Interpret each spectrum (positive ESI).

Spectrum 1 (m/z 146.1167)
60.081   4% C3H10N+ (C4H6O2 lost); 81.068   4%; 84.042   7%; 84.079   15% C5H10N+ (C2H6O2 lost); 85.086   3%; 87.043   100% C4H7O2+ (C3H9N lost); 88.045   3%; 91.052   4%; 98.096   13% C6H12N+ (CH4O2 lost); 100.110   6%; 144.101   5%; 146.116   38% C7H16NO2+ (precursor)
What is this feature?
Tentatively Acetylcholine, CC(=O)OCC[N+](C)(C)C (C7H16NO2, [M]+). Estimated probability 0.55. It comes off at 14 s.
Possible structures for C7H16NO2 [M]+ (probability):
Acetylcholine, CC(=O)OCC[N+](C)(C)C, p=0.55
Deoxycarnitine, C[N+](C)(C)CCCC(=O)O, p=0.09
something else, p=0.36

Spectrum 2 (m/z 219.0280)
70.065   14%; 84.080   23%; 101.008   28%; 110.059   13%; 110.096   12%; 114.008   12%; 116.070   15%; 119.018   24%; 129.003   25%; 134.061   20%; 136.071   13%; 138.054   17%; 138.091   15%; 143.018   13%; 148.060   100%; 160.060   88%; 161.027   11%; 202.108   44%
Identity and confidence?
Small ions: 70.065 C4H8N+. It comes off at 14 s.

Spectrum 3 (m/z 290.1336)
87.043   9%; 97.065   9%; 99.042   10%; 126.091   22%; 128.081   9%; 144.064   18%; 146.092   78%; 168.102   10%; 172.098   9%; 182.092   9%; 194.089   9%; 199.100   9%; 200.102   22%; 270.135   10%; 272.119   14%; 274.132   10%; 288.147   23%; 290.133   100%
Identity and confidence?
Neutral losses: C6H10O5 to 128.081. Small ions: 144.064 C6H10NO3+, 128.081 C5H10N3O+, 126.091 C7H12NO+, 87.043 C4H7O2+. It comes off at 16 s.

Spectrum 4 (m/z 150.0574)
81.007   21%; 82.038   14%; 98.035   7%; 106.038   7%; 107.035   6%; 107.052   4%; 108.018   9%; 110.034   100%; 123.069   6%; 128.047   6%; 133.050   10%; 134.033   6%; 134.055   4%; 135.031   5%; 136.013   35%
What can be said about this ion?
Best ion formula, uncertain: C5H12NO2S+. Some main peaks are unassigned, so the spectrum may be mixed. It comes off at 20 s.

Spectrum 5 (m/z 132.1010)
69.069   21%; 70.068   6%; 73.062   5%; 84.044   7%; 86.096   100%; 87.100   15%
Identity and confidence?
Neutral losses: CH2O2 to 86.096. Small ions: 86.096 C5H12N+, 69.069 C5H9+. It comes off at 20 s.

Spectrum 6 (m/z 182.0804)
91.053   100% C7H7+ benzyl/tropylium; 95.048   35% C6H7O+ (*c1ccc(O)cc1); 103.052   6%; 107.048   19% C7H7O+ hydroxybenzyl; 115.053   25%; 117.069   30%; 118.065   9% C8H8N+ (CH2O2 + H2O lost); 119.048   45% C8H7O+ (CH5NO2 lost); 120.051   9%; 123.043   33%; 123.079   10%; 136.075   51% C8H10NO+ tyrosine immonium; 137.079   6%; 145.064   18%; 146.067   5%; 147.044   5% C9H7O2+ (H2O + NH3 lost); 148.039   8% C8H6NO2+ (CH6O lost); 163.073   8%
What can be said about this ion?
Likely Tyrosine, NC(Cc1ccc(O)cc1)C(=O)O (C9H11NO3, [M+H]+). Estimated probability 0.86. It comes off at 21 s.
Possible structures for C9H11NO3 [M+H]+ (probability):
Tyrosine, NC(Cc1ccc(O)cc1)C(=O)O, p=0.86
something else, p=0.14

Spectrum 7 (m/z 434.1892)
112.111   8% C7H14N+; 127.087   23%; 151.087   10%; 153.099   8%; 159.058   11% C6H11N2OS+; 169.096   74% C8H13N2O2+; 183.113   16%; 201.069   42%; 272.141   21% C12H22N3O2S+; 289.165   8%; 304.113   8% C12H22N3O2S2+; 306.130   14%; 323.158   19%; 374.164   9%; 375.155   9%; 392.180   31%; 416.186   10%; 434.188   100% C17H32N5O4S2+ (precursor)
Annotation?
Ion C17H32N5O4S2+, likely [M+H]+ of C17H31N5O4S2; structure open. A better scan would help confirm this. Estimated probability 0.80. It comes off at 26 s.

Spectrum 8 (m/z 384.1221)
107.048   28% C7H7O+; 114.036   20% C5H8NS+; 126.036   6% C6H8NS+; 136.075   7% C8H10NO+; 143.063   7% C6H11N2S+; 146.059   6% C9H8NO+; 160.042   73% C6H10NO2S+; 163.087   12% C9H11N2O+; 174.056   9%; 183.059   11%; 189.068   100%; 190.072   8%; 191.080   11% C10H11N2O2+; 217.060   10% C11H9N2O3+; 243.113   8%; 277.101   6%; 305.095   6%; 323.105   16% C15H19N2O4S+ (CH3NO2 lost)
What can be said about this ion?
[M+H]+ of C16H21N3O6S; a weak lead is amoxicilloic acid, CC1(C)SC(C(NC(=O)C(N)c2ccc(O)cc2)C(=O)O)NC1C(=O)O or something close to it. Estimated probability 0.59. It comes off at 27 s.
Possible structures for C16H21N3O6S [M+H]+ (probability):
amoxicilloic acid, CC1(C)SC(C(NC(=O)C(N)c2ccc(O)cc2)C(=O)O)NC1C(=O)O, p=0.59
something else, p=0.41

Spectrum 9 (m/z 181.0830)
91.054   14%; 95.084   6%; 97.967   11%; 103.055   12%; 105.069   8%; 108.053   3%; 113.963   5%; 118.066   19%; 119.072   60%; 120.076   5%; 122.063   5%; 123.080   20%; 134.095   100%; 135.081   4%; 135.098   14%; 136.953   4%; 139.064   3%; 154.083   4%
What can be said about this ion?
Best ion formula, uncertain: C8H14NaO3+. The call may need more than this one scan. Some main peaks are unassigned, so the spectrum may be mixed. It comes off at 33 s.

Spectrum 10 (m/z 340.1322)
107.048   25% C7H7O+; 114.035   8%; 122.059   4% C7H8NO+; 126.034   3%; 128.051   6% C6H10NS+; 136.074   5% C8H10NO+; 143.062   6% C6H11N2S+; 160.042   23% C6H10NO2S+; 163.085   8% C9H11N2O+; 174.058   4% C7H12NO2S+; 189.068   100% C7H13N2O2S+; 190.073   8%; 191.074   6%; 277.102   3%; 305.095   7%; 323.106   11%
Identity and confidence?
Tentatively CC1(C)SC(CNC(=O)C(N)c2ccc(O)cc2)NC1C(=O)O (C15H21N3O4S, [M+H]+). Class: Carboxylic acids and derivatives. Estimated probability 0.62. It comes off at 38 s.
Possible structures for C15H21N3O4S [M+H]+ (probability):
CC1(C)SC(CNC(=O)C(N)c2ccc(O)cc2)NC1C(=O)O, p=0.62
something else, p=0.38

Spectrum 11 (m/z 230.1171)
70.065   5% C4H8N+; 86.098   11%; 97.064   13% C6H9O+; 109.101   10% C8H13+; 115.072   5%; 118.942   6%; 119.086   6% C9H11+; 123.114   5%; 128.951   5%; 147.117   10% C11H15+ (C3HNO2 lost); 154.064   7% C11H8N+ (C3H8O2 lost); 172.069   6%; 182.058   5%; 200.071   33%; 214.088   5%; 215.093   100% C13H13NO2+•; 216.097   14%; 230.116   62% C14H16NO2+ (precursor)
Best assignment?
Best ion formula, uncertain: C14H16NO2+. The call may need more than this one scan. Estimated probability 0.84. It comes off at 50 s.

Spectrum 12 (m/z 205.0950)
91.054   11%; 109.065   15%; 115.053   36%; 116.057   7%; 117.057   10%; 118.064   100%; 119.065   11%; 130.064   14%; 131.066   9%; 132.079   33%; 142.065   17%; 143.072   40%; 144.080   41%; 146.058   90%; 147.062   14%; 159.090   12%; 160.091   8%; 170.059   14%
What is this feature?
Small ions: 144.080 C10H10N+, 130.064 C9H8N+, 118.064 C8H8N+, 115.053 C9H7+, 109.065 C7H9O+. It comes off at 57 s.

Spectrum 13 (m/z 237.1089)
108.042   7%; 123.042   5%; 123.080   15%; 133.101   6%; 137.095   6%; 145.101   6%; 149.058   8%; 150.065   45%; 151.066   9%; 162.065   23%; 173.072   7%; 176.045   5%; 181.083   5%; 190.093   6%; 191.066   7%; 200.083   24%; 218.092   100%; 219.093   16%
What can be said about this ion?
Small ions: 162.065 C8H8N3O+, 137.095 C9H13O+. It comes off at 67 s.

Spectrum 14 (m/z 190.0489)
89.035   11%; 97.065   4%; 98.956   5%; 103.050   5%; 116.048   34% C8H6N+ (C2H2O3 lost); 144.044   58% C9H6NO+ (CH2O2 lost); 162.054   100% C9H8NO2+ (CO lost); 163.057   12%
Which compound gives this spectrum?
Likely Kynurenic acid, O=C(O)c1cc(=O)c2ccccc2[nH]1 (C10H7NO3, [M+H]+). Estimated probability 0.78. It comes off at 86 s.
Possible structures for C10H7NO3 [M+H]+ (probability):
Kynurenic acid, O=C(O)c1cc(=O)c2ccccc2[nH]1, p=0.78
8-hydroxy-2-quinolinecarboxylic acid, O=C(O)c1ccc2cccc(O)c2n1, p=0.05
something else, p=0.17

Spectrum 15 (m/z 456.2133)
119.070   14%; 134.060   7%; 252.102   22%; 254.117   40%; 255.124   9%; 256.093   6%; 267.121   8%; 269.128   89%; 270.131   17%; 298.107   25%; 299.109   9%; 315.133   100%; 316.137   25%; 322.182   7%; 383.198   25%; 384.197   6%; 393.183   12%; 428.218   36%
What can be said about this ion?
Best ion formula, uncertain: C24H30N3O6+. A better scan would help confirm this. It comes off at 202 s.

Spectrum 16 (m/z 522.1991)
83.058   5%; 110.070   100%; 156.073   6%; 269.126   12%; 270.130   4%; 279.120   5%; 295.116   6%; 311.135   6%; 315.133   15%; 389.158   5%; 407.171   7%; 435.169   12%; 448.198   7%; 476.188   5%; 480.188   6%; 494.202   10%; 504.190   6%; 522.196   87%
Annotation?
Tentative formulas, best first: C29H29N3NaO5+ (score 0.16, explains 88%). It comes off at 203 s.

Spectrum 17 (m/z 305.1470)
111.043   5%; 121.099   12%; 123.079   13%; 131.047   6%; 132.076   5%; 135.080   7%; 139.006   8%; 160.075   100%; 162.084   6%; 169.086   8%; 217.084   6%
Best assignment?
Small ions: 135.080 C9H11O+, 111.043 C6H7O2+. It comes off at 207 s.

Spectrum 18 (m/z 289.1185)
91.053   9% C7H7+; 107.084   17%; 109.063   12% C7H9O+; 115.073   9%; 123.079   25%; 131.084   10%; 133.102   11%; 147.117   14%; 169.083   12%; 173.131   10% C13H17+; 175.110   13% C12H15O+; 213.104   10%; 229.096   100% C13H13N2O2+ (C2H4O2 lost); 230.101   36%; 231.109   9%; 233.154   9%; 251.164   11%; 289.116   21% C15H17N2O4+ (precursor)
What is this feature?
Ion C15H17N2O4+, likely [M+H]+ of C15H16N2O4; structure open. A better scan would help confirm this. Estimated probability 0.74. It comes off at 216 s.

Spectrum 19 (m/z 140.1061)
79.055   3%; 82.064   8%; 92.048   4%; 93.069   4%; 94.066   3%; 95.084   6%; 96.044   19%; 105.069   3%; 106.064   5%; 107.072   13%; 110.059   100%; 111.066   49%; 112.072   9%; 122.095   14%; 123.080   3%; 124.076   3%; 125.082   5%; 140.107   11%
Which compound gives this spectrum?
Neutral losses: H2O to 122.095. Small ions: 122.095 C8H12N+, 110.059 C6H8NO+, 96.044 C5H6NO+. It comes off at 220 s.

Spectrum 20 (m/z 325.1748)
83.084   24% C6H11+; 109.063   4%; 124.076   11% C7H10NO+; 126.090   67% C7H12NO+; 127.093   4%; 136.075   100% C8H10NO+; 137.059   25%; 137.076   12%; 164.070   79% C9H10NO2+; 165.054   24% C9H9O3+; 182.081   50% C9H12NO3+; 183.084   4%; 323.143   5%
What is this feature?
Best ion formula, uncertain: C16H25N2O5+. The call may need more than this one scan. Estimated probability 0.69. It comes off at 223 s.

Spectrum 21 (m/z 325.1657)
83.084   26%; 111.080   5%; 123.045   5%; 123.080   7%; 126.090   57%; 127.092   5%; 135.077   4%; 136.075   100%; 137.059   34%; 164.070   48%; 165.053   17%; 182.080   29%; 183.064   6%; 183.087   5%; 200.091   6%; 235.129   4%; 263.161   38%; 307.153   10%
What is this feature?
Tentative formulas, best first: C18H21N4O2+ (score 0.82, explains 62%). If right, neutral C18H20N4O2, [M+H]+. Assuming C18H21N4O2+: fragment formulas: 307.153 C18H19N4O+, 183.087 C7H11N4O2+, 164.070 C9H10NO2+, 136.075 C8H10NO+, 126.090 C7H12NO+, 111.080 C7H11O+, 83.084 C6H11+. It comes off at 225 s.

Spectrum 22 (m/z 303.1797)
105.069   5% C8H9+; 107.085   6% C8H11+; 115.074   18% C6H11O2+; 119.085   40% C9H11+; 120.088   5%; 121.100   13% C9H13+; 133.100   5% C10H13+; 145.099   4%; 159.116   100% C12H15+; 160.120   11%; 161.132   18% C12H17+; 163.112   14%; 175.147   7% C13H19+; 185.132   6% C14H17+; 189.126   5% C13H17O+; 203.142   31% C14H19O+; 204.145   5%; 221.154   7%
Which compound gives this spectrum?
Ion C15H27O6+, likely [M+H]+ of C15H26O6; structure open. Estimated probability 0.70. It comes off at 225 s.

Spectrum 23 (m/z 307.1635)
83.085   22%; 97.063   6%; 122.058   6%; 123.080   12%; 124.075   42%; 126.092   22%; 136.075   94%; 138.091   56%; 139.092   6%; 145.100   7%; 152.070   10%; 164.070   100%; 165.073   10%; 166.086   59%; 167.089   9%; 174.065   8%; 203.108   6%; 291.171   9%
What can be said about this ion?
Small ions: 166.086 C9H12NO2+, 152.070 C8H10NO2+, 145.100 C11H13+, 138.091 C8H12NO+, 136.075 C8H10NO+, 124.075 C7H10NO+, 83.085 C6H11+. It comes off at 236 s.

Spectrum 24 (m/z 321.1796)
95.085   4%; 108.080   32% C7H10N+; 123.081   5%; 124.074   4%; 126.089   8%; 136.074   13% C8H10NO+; 137.081   7%; 147.115   6% C11H15+; 150.094   4%; 152.067   5%; 164.068   13%; 168.102   6%; 191.108   4%; 196.096   100% C10H14NO3+; 197.101   6%; 216.066   16%; 246.144   4%; 261.153   4%
What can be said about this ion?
Best ion formula, uncertain: C17H25N2O4+. A better scan would help confirm this. Estimated probability 0.76. It comes off at 239 s.

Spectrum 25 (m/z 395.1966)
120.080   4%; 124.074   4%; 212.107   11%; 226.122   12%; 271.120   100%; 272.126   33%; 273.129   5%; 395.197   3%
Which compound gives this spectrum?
Best ion formula, uncertain: C23H27N2O4+. It comes off at 240 s.

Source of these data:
Species named by the depositors: Homo sapiens
MS platform: maXis
Extract: ethanol
Method: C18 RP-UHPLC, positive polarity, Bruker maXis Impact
Title: CIAO C18-LC-MS/MS Positive Polarity
